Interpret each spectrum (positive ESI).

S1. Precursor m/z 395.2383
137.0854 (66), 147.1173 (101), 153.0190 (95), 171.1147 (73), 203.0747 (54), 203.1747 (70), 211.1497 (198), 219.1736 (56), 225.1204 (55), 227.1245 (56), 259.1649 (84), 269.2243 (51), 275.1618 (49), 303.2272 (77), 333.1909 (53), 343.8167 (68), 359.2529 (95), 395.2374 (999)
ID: Fragments with one fitting formula: 147.1173 C11H15+.

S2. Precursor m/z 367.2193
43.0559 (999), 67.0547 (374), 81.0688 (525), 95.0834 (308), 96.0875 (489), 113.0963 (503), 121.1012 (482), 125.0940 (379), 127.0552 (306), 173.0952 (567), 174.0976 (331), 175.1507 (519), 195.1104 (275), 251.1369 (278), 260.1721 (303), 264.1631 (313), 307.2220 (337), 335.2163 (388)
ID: Fragments with one fitting formula: 127.0552 C10H7+, 121.1012 C9H13+, 67.0547 C5H7+.

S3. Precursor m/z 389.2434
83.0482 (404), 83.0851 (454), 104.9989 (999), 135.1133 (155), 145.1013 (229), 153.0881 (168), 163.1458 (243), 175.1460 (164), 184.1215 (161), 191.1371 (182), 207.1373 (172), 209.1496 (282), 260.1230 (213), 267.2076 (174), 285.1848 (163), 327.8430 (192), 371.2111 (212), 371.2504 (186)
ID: Fragments with one fitting formula: 145.1013 C11H13+, 83.0851 C6H11+.

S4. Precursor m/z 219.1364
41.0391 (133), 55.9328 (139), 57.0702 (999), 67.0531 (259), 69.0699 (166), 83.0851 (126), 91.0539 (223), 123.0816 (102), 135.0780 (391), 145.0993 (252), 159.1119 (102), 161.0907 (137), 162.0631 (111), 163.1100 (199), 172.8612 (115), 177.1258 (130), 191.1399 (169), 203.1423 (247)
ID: Ranked ion formulas (unconfirmed): C12H20NaO2+ (score 0.12, explains 70%). Mass differences fit C2H2O to 177.1258. Fragments with one fitting formula: 91.0539 C7H7+, 83.0851 C6H11+, 69.0699 C5H9+, 57.0702 C4H9+, 41.0391 C3H5+.

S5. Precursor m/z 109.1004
43.0552 (441, C3H7+ (C5H6 lost)), 53.0402 (693), 55.0541 (335, C4H7+ (C4H6 lost)), 65.0364 (148), 67.0529 (999, C5H7+ (C3H6 lost)), 67.0773 (59), 79.0523 (96), 81.0508 (262), 81.0676 (398), 81.0904 (38)
ID: Tentative composition C8H13+. This spectrum alone may not be enough to confirm it. Estimated probability 0.63.

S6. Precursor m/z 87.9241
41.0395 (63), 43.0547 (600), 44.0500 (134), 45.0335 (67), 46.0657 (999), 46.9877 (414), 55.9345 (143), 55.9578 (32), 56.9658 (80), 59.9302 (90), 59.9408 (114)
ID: Not annotated.

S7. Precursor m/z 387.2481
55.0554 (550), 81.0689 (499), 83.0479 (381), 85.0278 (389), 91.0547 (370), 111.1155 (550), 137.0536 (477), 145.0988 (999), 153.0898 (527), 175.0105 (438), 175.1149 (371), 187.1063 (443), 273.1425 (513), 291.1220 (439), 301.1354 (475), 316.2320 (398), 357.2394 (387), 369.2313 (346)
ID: Fragments with one fitting formula: 111.1155 C8H15+, 91.0547 C7H7+, 85.0278 C4H5O2+.

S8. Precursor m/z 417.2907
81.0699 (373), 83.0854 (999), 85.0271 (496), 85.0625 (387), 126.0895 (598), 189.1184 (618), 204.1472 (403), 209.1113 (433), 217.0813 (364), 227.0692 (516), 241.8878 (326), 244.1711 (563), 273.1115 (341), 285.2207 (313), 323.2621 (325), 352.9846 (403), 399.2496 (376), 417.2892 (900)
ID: Fragments with one fitting formula: 83.0854 C6H11+, 81.0699 C6H9+.

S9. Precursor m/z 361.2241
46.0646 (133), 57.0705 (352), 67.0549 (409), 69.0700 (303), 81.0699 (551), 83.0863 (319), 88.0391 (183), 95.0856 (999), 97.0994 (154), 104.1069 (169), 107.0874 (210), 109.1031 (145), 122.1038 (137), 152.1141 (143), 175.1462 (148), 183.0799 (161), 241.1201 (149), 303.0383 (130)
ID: Ranked ion formulas (unconfirmed): C19H29N4O3+ (score 0.14, explains 71%). Fragments with one fitting formula: 104.1069 C5H14NO+, 95.0856 C7H11+, 88.0391 C3H6NO2+, 83.0863 C6H11+, 81.0699 C6H9+, 69.0700 C5H9+, 67.0549 C5H7+, 57.0705 C4H9+, 46.0646 C2H8N+.

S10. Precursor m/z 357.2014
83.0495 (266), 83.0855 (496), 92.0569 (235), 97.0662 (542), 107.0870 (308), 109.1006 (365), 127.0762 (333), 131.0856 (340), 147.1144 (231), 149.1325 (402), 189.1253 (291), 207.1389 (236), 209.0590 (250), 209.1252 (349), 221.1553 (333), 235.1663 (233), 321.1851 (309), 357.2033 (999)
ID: Fragments with one fitting formula: 149.1325 C11H17+, 131.0856 C10H11+, 127.0762 C7H11O2+, 109.1006 C8H13+, 83.0855 C6H11+.

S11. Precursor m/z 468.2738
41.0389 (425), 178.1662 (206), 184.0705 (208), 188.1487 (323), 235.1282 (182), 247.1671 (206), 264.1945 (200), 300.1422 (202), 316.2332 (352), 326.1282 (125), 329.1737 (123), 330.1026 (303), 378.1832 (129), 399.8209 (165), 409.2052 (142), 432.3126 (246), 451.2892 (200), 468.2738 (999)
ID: Fragments with one fitting formula: 41.0389 C3H5+.

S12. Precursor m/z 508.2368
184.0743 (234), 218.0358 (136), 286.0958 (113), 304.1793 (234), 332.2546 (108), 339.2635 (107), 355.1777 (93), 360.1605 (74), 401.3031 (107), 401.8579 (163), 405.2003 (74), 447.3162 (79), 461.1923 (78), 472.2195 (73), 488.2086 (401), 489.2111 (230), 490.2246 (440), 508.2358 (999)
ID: Mass differences fit H2O to 490.2246.

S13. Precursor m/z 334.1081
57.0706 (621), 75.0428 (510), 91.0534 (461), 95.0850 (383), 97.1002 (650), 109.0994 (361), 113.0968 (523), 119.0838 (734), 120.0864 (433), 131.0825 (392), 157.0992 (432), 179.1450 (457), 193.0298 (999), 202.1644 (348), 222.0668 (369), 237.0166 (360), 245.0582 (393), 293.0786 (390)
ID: Fragments with one fitting formula: 113.0968 C7H13O+, 97.1002 C7H13+, 95.0850 C7H11+, 75.0428 C3H7O2+, 57.0706 C4H9+.

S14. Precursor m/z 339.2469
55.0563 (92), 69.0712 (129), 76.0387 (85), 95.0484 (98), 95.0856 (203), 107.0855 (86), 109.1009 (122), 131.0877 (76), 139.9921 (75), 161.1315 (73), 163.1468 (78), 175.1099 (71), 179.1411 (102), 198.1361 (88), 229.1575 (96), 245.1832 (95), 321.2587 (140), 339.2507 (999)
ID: Fragments with one fitting formula: 109.1009 C8H13+, 107.0855 C8H11+, 95.0856 C7H11+, 76.0387 C2H6NO2+.

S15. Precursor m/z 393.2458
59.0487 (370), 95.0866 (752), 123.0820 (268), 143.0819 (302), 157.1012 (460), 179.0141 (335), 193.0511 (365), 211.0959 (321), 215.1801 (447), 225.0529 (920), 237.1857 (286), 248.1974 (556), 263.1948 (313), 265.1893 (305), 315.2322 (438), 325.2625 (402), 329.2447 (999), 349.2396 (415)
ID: Fragments with one fitting formula: 157.1012 C12H13+, 95.0866 C7H11+, 59.0487 C3H7O+.

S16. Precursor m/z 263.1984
43.0545 (386, C3H7+), 57.0697 (381, C4H9+), 67.0542 (322, C5H7+), 81.0698 (333, C6H9+), 83.0854 (433, C6H11+), 85.0642 (334, C5H9O+), 91.0536 (586, C7H7+), 95.0871 (259), 96.0526 (291), 105.0699 (999, C8H9+), 107.0838 (239), 135.1173 (340, C10H15+), 157.8707 (370), 159.1157 (495), 165.0916 (633), 170.0975 (297), 207.1420 (228), 214.8882 (218)
ID: Tentative composition C12H27N2O4+. This spectrum alone may not be enough to confirm it. Estimated probability 0.78.

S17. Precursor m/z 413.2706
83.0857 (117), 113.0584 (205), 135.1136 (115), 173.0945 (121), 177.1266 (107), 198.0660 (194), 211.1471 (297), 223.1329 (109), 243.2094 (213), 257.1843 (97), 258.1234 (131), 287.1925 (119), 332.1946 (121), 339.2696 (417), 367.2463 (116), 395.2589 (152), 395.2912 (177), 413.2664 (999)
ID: Mass differences fit H2O to 395.2589, C2H2O3 to 339.2696. Fragments with one fitting formula: 83.0857 C6H11+.

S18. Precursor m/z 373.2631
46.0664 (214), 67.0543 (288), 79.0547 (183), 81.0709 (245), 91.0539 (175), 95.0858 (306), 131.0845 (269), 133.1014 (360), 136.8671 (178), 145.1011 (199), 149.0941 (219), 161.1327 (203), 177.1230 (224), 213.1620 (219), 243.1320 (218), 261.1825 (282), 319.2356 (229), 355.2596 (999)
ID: Fragments with one fitting formula: 161.1327 C12H17+, 145.1011 C11H13+, 133.1014 C10H13+, 95.0858 C7H11+, 91.0539 C7H7+, 81.0709 C6H9+, 79.0547 C6H7+, 67.0543 C5H7+.

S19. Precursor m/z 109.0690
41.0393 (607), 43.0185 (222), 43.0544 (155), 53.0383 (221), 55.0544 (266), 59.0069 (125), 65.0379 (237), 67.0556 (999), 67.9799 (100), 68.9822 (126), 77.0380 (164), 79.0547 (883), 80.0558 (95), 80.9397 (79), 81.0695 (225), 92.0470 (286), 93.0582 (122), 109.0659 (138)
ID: Unknown.

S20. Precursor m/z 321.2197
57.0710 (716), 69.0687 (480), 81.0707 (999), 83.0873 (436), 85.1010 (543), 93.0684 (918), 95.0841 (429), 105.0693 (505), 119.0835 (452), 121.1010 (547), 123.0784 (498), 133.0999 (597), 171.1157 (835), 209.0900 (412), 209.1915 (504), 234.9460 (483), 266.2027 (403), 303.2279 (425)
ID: Fragments with one fitting formula: 121.1010 C9H13+, 105.0693 C8H9+, 85.1010 C6H13+, 81.0707 C6H9+, 69.0687 C5H9+, 57.0710 C4H9+.

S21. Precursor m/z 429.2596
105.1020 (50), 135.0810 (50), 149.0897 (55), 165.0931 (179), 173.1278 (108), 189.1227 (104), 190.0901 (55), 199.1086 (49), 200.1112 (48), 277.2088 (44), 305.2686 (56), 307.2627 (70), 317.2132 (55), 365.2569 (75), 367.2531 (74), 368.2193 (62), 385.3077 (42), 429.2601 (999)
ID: Fragments with one fitting formula: 135.0810 C9H11O+, 105.1020 C4H13N2O+.

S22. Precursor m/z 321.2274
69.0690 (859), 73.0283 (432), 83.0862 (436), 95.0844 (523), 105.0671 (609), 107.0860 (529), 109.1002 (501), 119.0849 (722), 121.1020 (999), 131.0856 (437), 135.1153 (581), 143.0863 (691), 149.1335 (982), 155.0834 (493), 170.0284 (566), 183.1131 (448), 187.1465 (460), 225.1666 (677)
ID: Fragments with one fitting formula: 121.1020 C9H13+, 119.0849 C9H11+, 107.0860 C8H11+, 83.0862 C6H11+, 73.0283 C3H5O2+, 69.0690 C5H9+.

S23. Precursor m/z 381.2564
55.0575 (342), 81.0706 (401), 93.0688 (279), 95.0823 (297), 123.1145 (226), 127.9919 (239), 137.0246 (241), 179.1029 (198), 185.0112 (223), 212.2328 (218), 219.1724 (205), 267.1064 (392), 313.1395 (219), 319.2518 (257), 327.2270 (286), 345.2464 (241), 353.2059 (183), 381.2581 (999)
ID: Fragments with one fitting formula: 81.0706 C6H9+.

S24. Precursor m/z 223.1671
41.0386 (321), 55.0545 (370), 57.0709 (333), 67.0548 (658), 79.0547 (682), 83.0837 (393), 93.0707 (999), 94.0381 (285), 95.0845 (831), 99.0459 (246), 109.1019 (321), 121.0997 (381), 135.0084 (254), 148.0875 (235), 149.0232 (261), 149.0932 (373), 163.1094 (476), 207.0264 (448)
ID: Fragments with one fitting formula: 57.0709 C4H9+, 55.0545 C4H7+, 41.0386 C3H5+.

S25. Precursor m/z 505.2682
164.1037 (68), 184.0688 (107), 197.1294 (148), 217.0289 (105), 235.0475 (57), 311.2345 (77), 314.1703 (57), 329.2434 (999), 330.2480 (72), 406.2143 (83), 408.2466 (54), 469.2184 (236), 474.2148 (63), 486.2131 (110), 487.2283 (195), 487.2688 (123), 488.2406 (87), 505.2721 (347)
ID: Ranked ion formulas (unconfirmed): C23H42N2O8P+ (score 0.40, explains 80%); C25H37N4O7+ (score 0.12, explains 79%).

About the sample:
Species: Homo sapiens
Instrument: 6545 Q-TOF LC/MS
Data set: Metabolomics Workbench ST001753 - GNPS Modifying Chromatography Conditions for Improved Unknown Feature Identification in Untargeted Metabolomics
